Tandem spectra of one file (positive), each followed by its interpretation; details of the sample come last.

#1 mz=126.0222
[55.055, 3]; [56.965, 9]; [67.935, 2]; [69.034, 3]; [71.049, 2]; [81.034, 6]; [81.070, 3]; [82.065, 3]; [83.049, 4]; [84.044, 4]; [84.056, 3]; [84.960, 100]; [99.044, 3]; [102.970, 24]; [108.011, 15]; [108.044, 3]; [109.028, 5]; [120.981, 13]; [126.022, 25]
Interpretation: Mass differences fit H2O to 108.011. The ion is C2H8NO3S+. Some main peaks are unassigned, so the spectrum may be mixed. tR 49 s.

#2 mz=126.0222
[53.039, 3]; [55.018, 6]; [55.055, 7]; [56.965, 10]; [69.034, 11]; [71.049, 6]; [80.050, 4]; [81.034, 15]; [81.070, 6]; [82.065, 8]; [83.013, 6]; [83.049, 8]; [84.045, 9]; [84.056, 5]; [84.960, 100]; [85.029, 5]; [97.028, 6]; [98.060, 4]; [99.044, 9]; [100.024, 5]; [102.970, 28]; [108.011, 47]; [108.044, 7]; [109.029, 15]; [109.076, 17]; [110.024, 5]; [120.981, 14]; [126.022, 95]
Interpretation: Mass differences fit H2O to 108.011. The ion is C2H8NO3S+. Some main peaks are unassigned, so the spectrum may be mixed. tR 28 s.

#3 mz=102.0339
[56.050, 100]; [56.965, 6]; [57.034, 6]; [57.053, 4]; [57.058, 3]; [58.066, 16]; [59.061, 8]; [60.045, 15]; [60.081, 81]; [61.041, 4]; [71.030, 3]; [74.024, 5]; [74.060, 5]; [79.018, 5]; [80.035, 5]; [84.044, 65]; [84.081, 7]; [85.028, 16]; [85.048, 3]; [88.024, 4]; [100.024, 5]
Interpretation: No confident match or formula. tR 17 s.

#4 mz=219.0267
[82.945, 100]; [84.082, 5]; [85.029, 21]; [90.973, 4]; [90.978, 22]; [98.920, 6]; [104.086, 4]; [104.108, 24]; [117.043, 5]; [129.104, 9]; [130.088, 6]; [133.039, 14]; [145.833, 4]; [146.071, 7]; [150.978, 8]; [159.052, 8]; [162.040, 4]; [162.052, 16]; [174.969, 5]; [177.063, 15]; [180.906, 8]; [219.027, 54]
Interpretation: Small ions: 85.029 C4H5O2+. tR 19 s.

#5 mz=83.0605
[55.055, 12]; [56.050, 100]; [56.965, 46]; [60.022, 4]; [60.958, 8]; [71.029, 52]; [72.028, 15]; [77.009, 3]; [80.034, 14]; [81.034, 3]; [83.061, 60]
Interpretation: Mass differences fit HCN to 56.050. The ion is C4H7N2+. A better scan would help confirm this. tR 13 s.

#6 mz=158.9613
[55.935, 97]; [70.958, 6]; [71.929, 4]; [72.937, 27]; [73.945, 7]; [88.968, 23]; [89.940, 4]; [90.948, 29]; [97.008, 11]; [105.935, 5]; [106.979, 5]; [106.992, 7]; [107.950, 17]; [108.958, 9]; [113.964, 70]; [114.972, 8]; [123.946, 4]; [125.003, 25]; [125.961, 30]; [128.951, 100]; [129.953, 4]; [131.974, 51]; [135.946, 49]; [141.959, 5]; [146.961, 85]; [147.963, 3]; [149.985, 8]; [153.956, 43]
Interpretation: Likely inorganic or metal-containing ion. Confidence 0.80. tR 6 s.

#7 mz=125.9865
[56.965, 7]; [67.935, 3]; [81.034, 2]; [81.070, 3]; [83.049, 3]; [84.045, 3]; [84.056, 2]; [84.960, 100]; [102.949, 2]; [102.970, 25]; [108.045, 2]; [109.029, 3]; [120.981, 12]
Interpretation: Probably not a sample metabolite as such: calcium adduct ion, CaC3H4NO2+. Confidence 0.65. tR 16 s.

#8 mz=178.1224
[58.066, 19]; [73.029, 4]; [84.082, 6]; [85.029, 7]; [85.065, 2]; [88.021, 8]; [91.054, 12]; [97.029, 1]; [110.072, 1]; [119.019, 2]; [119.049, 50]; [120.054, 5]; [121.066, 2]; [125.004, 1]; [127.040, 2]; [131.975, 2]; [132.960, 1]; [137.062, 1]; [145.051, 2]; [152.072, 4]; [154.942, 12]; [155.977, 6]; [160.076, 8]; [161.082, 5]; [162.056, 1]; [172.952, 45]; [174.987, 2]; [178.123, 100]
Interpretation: Mass differences fit C3H9N to 119.049. The ion is C11H16NO+. tR 48 s.

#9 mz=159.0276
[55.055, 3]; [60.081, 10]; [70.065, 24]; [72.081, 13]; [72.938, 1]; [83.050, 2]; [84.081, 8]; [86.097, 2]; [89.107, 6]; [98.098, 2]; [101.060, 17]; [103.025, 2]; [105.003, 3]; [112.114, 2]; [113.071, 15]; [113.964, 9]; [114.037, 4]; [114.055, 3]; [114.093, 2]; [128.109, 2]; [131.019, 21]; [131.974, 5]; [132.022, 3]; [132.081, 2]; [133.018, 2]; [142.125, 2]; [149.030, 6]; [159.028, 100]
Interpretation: Best ion formula, uncertain: C5H4N4NaO+. This ion alone may not settle the call. Some main peaks are unassigned, so the spectrum may be mixed. tR 25 s.

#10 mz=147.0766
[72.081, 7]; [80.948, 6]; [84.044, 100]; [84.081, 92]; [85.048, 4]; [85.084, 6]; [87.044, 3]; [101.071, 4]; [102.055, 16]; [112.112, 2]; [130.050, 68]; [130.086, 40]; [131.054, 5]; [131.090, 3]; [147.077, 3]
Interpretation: Mass differences fit NH3 to 130.050, CH3NO to 102.055. [M+H]+ of C5H10N2O3, probably Glutamine, NC(=O)CCC(N)C(=O)O. Class: Carboxylic acids and derivatives. Confidence 0.89. tR 18 s.
Chance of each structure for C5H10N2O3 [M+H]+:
  Glutamine, NC(=O)CCC(N)C(=O)O 0.89
  none of these 0.11

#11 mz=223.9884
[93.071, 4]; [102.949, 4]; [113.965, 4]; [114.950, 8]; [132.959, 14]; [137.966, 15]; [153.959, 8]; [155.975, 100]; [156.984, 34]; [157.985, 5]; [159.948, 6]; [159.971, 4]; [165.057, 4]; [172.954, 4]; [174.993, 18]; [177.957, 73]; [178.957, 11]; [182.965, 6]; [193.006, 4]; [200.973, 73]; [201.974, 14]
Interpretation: Likely inorganic or metal-containing ion. Confidence 0.80. tR 6 s.

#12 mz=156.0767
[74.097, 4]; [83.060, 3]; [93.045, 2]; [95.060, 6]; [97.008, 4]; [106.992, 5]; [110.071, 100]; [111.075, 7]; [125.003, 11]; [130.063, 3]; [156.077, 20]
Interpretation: Mass differences fit CH2O2 to 110.071. [M+H]+ of C6H9N3O2, probably histidine, NC(Cc1c[nH]cn1)C(=O)O. Class: Carboxylic acids and derivatives. Confidence 0.89. tR 30 s.
Chance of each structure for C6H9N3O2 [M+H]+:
  histidine, NC(Cc1c[nH]cn1)C(=O)O 0.89
  none of these 0.11

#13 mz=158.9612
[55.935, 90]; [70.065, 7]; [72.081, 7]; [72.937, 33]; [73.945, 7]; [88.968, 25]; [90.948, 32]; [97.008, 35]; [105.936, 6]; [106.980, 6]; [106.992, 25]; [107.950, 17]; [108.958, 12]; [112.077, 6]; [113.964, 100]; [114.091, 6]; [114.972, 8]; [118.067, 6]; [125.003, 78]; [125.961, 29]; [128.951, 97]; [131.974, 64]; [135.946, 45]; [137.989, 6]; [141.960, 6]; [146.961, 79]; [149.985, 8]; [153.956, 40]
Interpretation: Likely inorganic or metal-containing ion. Confidence 0.80. tR 51 s.

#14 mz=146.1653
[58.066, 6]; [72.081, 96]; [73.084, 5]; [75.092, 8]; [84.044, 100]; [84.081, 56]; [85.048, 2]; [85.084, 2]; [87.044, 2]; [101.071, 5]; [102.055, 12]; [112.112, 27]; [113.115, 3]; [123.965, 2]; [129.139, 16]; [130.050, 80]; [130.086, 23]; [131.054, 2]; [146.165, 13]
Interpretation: Mass differences fit NH3 to 129.139. The ion is C7H20N3+. Some main peaks are unassigned, so the spectrum may be mixed. tR 32 s.

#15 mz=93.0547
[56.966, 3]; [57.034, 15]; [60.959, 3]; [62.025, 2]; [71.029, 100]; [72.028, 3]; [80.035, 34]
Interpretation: Mass differences fit 2 H2O to 57.034. The ion is C3H9O3+. Some main peaks are unassigned, so the spectrum may be mixed. tR 31 s.

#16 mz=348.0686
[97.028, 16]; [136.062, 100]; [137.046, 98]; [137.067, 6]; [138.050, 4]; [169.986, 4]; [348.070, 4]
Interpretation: [M+H]+ of C10H14N5O7P, probably adenosine 5'-monophosphate, Nc1ncnc2c1ncn2C1OC(COP(=O)(O)O)C(O)C1O. Class: Purine nucleotides. Confidence 0.79. tR 38 s.
Chance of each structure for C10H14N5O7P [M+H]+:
  adenosine 5'-monophosphate, Nc1ncnc2c1ncn2C1OC(COP(=O)(O)O)C(O)C1O 0.79
  3'-AMP, Nc1ncnc2c1ncn2C1OC(CO)C(OP(=O)(O)O)C1O 0.03
  none of these 0.18

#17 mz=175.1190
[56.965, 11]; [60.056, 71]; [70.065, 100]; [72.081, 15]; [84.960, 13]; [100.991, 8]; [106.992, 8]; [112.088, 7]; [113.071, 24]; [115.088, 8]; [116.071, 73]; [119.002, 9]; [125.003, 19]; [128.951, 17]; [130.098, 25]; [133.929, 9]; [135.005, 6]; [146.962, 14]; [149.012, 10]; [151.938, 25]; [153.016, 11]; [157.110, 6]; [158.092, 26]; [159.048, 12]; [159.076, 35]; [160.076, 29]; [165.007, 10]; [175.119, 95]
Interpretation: Mass differences fit NH3 to 158.092, CH3NO to 130.098. [M+H]+ of C6H14N4O2, probably Arginine, NC(N)=NCCCC(N)C(=O)O. Class: Carboxylic acids and derivatives. Confidence 0.80. tR 50 s.
Chance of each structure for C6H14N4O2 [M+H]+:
  Arginine, NC(N)=NCCCC(N)C(=O)O 0.80
  none of these 0.20

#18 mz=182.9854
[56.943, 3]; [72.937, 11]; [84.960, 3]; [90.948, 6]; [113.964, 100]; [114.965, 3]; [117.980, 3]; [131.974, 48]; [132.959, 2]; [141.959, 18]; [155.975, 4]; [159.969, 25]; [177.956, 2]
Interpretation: Likely inorganic or metal-containing ion. Confidence 0.80. tR 16 s.

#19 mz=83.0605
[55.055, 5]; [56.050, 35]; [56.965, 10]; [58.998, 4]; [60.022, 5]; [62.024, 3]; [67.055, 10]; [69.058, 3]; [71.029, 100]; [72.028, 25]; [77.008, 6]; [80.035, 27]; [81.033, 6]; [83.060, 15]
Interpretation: Mass differences fit HCN to 56.050. The ion is C4H7N2+. Possibly formed in the source. Some main peaks are unassigned, so the spectrum may be mixed. tR 43 s.

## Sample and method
Organism: Mus musculus
Instrument: Q-Exactive
Preparation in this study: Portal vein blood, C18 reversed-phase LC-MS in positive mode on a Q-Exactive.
Genotype: LDLR knockout
Medium: high-fat diet
Time: 8 weeks
Treatment: air (control)
Latitude and longitude as deposited: 32.84 N, 117.26 W
Method: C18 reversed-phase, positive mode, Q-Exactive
Material: portal vein blood
Title: Mouse Blood Metabolites
Keywords: Mouse, Blood
Accession: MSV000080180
